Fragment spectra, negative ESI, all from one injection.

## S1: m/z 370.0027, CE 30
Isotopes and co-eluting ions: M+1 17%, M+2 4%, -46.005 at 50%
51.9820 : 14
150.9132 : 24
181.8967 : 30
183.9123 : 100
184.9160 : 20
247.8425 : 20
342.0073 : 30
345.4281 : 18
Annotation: Likely inorganic or metal-containing ion. Confidence 0.80. RT = 53.1 min

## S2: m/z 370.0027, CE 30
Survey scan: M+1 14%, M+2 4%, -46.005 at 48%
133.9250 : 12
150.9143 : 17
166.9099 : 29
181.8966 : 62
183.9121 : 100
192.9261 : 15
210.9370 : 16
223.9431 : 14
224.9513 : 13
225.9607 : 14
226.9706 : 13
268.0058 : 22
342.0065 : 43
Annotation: Likely inorganic or metal-containing ion. Confidence 0.80. RT = 57.6 min

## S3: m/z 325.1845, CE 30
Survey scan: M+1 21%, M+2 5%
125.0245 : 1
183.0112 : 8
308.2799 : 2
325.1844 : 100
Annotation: Tentative composition C18H29O3S-. RT = 55.0 min

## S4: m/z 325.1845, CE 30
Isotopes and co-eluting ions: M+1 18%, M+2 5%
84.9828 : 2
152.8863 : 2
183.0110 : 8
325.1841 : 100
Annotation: Tentative composition C18H29O3S-. RT = 58.3 min

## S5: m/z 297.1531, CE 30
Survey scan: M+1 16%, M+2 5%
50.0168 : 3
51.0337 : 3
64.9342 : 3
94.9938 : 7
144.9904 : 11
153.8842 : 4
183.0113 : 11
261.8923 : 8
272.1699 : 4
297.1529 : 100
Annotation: Tentative composition C16H25O3S-. RT = 56.8 min

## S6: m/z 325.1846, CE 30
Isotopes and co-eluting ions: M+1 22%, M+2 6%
127.9344 : 2
183.0119 : 6 = C8H7O3S- (loss of C10H22)
293.2594 : 2
325.1843 : 100 = C18H29O3S- (precursor)
Annotation: Tentative composition C18H29O3S-. Confidence 0.51. RT = 57.2 min.
Structure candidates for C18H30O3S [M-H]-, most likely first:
- Dodecylbenzenesulfonic acid, CCCCCCCCCCCCc1ccc(S(=O)(=O)O)cc1 (0.30)
- none of these (0.70)

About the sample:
Organism listed for the study: Reticulitermes speratus
MS platform: Q Exactive
Sample metadata: tissue: King food; organism: Reticulitermes speratus; isolate: KF_MT552
